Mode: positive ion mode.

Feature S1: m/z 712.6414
95.0850 122 C7H11+
109.1008 110 C8H13+
133.1010 87 C10H13+
245.2260 183 C18H29+
250.2527 102 C17H32N+
262.2524 851 C18H32N+
263.2364 228 C18H31O+
280.2628 943 C18H34NO+
298.2734 483 C18H36NO2+
316.2839 96 C18H38NO3+
338.2684 106 C20H36NO3+
658.6128 311 C43H80NO3+ (3 H2O lost)
676.6228 661 C43H82NO4+ (2 H2O lost)
694.6337 999 C43H84NO5+ (H2O lost)
Assignment: A weak lead: Cer 43:1;O5, C43H85NO6, [M+H]+. RT 1445 s.

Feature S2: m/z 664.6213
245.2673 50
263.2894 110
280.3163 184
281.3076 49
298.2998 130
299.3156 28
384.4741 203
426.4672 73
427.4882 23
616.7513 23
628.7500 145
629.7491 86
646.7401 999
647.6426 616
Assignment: The ion is C42H82NO4+. A better scan would help confirm this. Some main peaks are unassigned, so the spectrum may be mixed. RT 1461 s.

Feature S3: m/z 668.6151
245.2256 107 C18H29+
262.2520 655 C18H32N+
263.2360 144 C18H31O+
264.2675 146 C18H34N+
265.2703 138
280.2624 699 C18H34NO+
282.2782 196 C18H36NO+
283.2816 201
298.2731 425 C18H36NO2+
300.2883 181 C18H38NO2+
301.2920 246
370.3665 107 C23H48NO2+
632.5938 375 C41H78NO3+ (2 H2O lost)
650.6096 999
Assignment: Best ion formula, uncertain: C41H82NO5+. RT 1450 s.

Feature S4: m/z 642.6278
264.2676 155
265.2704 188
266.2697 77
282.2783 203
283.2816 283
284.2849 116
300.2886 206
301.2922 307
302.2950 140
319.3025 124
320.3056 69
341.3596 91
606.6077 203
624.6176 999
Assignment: The ion is C40H82NO4+. What was isolated is the M+2 isotope of that ion. RT 1455 s.

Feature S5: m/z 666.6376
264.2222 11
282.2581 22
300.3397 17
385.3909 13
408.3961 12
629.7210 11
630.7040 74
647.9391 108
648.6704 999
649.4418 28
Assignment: Best ion formula, uncertain: C42H84NO4+. Some main peaks are unassigned, so the spectrum may be mixed. RT 1459 s.

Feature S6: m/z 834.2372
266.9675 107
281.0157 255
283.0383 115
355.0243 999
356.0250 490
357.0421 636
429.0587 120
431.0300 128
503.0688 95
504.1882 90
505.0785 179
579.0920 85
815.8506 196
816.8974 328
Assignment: Likely siloxane background ion. A better scan would help confirm this. RT 1429 s.

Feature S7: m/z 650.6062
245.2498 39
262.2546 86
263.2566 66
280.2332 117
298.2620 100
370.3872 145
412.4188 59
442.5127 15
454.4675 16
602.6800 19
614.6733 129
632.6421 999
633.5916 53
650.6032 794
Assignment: The ion is C41H80NO4+. A better scan would help confirm this. Some main peaks are unassigned, so the spectrum may be mixed. RT 1434 s.

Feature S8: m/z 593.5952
309.3255 498 C20H41N2+
310.3096 999 C20H40NO+
327.3359 997 C20H43N2O+
575.5854 24
593.6001 200 C38H77N2O2+ (precursor)
Assignment: Tentatively CCCCCCCCCCCCCCCCCC(=O)NCCNC(=O)CCCCCCCCCCCCCCCCC or a related isomer (C38H76N2O2, [M+H]+). RT 1464 s.
Candidates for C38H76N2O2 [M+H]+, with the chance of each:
  CCCCCCCCCCCCCCCCCC(=O)NCCNC(=O)CCCCCCCCCCCCCCCCC (0.67)
  something else (0.33)

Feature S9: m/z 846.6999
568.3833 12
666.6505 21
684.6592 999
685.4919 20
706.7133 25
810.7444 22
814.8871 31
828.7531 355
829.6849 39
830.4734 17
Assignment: Best ion formula, uncertain: C48H96NO10+. A better scan would help confirm this. RT 1446 s.

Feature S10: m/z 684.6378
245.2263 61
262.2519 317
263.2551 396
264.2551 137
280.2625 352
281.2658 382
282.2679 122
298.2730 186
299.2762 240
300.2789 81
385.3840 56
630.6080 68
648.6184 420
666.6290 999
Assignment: Best ion formula, uncertain: C42H84NO5+. What was isolated is the M+2 isotope of that ion. RT 1468 s.

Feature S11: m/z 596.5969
256.2628 25
266.2834 77 C18H36N+
272.2941 35
284.2940 231 C18H38NO+
294.3145 98 C20H40N+
300.3251 80 C19H42NO+
302.3045 34
312.3251 265 C20H42NO+
328.3570 75 C21H46NO+
330.3355 41 C20H44NO2+
340.3564 26
356.3876 34
560.5742 67 C38H74NO+ (2 H2O lost)
578.5849 999 C38H76NO2+ (H2O lost)
Assignment: Probably Cer 38:0;O2, C38H77NO3, as [M+H]+. RT 1453 s.

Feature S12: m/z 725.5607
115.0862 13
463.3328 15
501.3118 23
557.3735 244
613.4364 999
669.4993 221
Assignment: Neutral losses: C4H8 to 669.4993. Formula candidates: C53H73O+ (score 0.09, explains 95%). RT 1457 s.

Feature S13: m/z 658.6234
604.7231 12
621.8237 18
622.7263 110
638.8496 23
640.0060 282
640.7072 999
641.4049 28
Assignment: The ion is C40H82NO5+. What was isolated is the M+2 isotope of that ion. RT 1431 s.

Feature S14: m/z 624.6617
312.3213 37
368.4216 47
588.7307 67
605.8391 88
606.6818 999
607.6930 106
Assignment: Likely inorganic or metal-containing ion. A better scan would help confirm this. RT 1444 s.

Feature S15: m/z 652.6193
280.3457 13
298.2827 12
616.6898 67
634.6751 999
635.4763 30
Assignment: Likely inorganic or metal-containing ion. RT 1456 s.

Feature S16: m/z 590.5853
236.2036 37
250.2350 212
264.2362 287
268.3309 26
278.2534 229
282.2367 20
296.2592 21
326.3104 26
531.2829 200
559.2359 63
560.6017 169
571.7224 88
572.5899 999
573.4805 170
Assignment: The ion is C39H76NO2+. A better scan would help confirm this. Some main peaks are unassigned, so the spectrum may be mixed. RT 1454 s.

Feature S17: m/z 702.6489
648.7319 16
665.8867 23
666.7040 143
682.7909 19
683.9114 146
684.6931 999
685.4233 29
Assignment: The ion is C42H86NO6+. What was isolated is the M+2 isotope of that ion. RT 1451 s.

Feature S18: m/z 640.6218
95.0849 29
109.1007 23
252.2680 45 C17H34N+
264.2677 350 C18H34N+
265.2516 133 C18H33O+
270.2782 17
282.2783 552 C18H36NO+
300.2886 596 C18H38NO2+
318.2991 232 C18H40NO3+
340.3562 165 C22H46NO+
398.3981 18
586.5919 17
604.6014 201 C40H78NO2+ (2 H2O lost)
622.6111 999 C40H80NO3+ (H2O lost)
Assignment: Probably Cer 40:0;O3, C40H81NO4, as [M+H]+. RT 1453 s.

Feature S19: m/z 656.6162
247.2409 19
252.2679 100 C17H34N+
264.2677 408 C18H34N+
265.2517 177 C18H33O+
270.2787 32
282.2783 999 C18H36NO+
300.2887 466 C18H38NO2+
318.2989 59 C18H40NO3+
338.3409 20
356.3511 85 C22H46NO2+
398.3613 19
602.5853 55 C40H76NO2+ (3 H2O lost)
620.5959 342 C40H78NO3+ (2 H2O lost)
638.6059 841 C40H80NO4+ (H2O lost)
Assignment: A weak lead: Cer 40:0;O4, C40H81NO5, [M+H]+. RT 1439 s.

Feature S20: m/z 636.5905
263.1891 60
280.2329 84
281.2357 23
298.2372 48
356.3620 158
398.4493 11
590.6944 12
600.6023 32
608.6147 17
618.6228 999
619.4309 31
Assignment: The ion is C40H78NO4+. A better scan would help confirm this. Some main peaks are unassigned, so the spectrum may be mixed. RT 1439 s.

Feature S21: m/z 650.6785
262.1775 34
263.1690 25
280.2480 59
298.2157 41
338.3711 24
352.3795 24
366.3809 28
370.3086 82
412.4520 32
604.6320 29
614.6401 85
622.6370 38
632.6664 999 C43H86NO+ (H2O lost)
633.6542 111 C43H85O2+ (NH3 lost)
Assignment: Best ion formula, uncertain: C43H88NO2+. RT 1448 s.

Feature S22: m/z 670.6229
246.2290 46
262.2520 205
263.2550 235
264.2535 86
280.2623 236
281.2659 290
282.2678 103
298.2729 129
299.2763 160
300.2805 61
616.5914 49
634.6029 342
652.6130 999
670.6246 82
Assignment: The ion is C41H82NO5+. What was isolated is the M+2 isotope of that ion. RT 1434 s.

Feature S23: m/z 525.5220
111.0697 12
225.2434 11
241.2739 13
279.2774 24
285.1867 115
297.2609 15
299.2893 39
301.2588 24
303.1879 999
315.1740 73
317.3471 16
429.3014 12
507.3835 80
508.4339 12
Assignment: The ion is C34H69O3+. A better scan would help confirm this. Some main peaks are unassigned, so the spectrum may be mixed. RT 1444 s.

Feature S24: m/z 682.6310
95.0850 39
97.1005 25
109.1007 31
252.2678 98 C17H34N+
264.2675 420 C18H34N+
265.2516 182 C18H33O+
270.2779 38
282.2782 999 C18H36NO+
300.2885 464 C18H38NO2+
318.2990 58 C18H40NO3+
424.3775 67 C26H50NO3+
628.5993 63 C42H78NO2+ (3 H2O lost)
646.6115 354 C42H80NO3+ (2 H2O lost)
664.6215 830 C42H82NO4+ (H2O lost)
Assignment: A weak lead: Cer 42:1;O4, C42H83NO5, [M+H]+. RT 1432 s.

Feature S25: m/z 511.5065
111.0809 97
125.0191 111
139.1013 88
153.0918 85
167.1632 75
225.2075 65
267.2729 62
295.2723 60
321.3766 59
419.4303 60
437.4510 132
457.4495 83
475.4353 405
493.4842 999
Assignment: The ion is C33H67O3+. A better scan would help confirm this. RT 1448 s.

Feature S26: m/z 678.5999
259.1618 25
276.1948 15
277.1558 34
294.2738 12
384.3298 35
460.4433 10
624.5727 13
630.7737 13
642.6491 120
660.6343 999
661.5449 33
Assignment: Best ion formula, uncertain: C42H80NO5+. A better scan would help confirm this. Some main peaks are unassigned, so the spectrum may be mixed. RT 1465 s.

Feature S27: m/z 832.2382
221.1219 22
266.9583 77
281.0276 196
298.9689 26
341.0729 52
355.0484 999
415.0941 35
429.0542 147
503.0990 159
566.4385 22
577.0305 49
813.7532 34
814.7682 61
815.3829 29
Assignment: Likely siloxane background ion. A better scan would help confirm this. RT 1429 s.

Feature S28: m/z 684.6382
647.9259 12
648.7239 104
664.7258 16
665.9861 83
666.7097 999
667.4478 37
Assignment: The ion is C42H84NO5+. What was isolated is the M+2 isotope of that ion. RT 1439 s.

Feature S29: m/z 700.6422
95.0851 55 C7H11+
97.1006 38
109.1008 47 C8H13+
252.2681 144 C17H34N+
264.2678 423 C18H34N+
265.2518 211 C18H33O+
282.2785 999 C18H36NO+
300.2890 367 C18H38NO2+
318.2991 63 C18H40NO3+
340.2837 59 C20H38NO3+
628.6017 39
646.6124 221 C42H80NO3+ (3 H2O lost)
664.6226 431 C42H82NO4+ (2 H2O lost)
682.6324 526 C42H84NO5+ (H2O lost)
Assignment: Likely formula C42H85NO6 ([M+H]+, ion C42H86NO6+). RT 1451 s.

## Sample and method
Source given for the study: soil microbial community
Mass spectrometer: LTQ Orbitrap Velos Pro
Treatment: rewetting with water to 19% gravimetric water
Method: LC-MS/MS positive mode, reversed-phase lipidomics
Material: arid grassland soil
Time: 10 min after wet-up
Study: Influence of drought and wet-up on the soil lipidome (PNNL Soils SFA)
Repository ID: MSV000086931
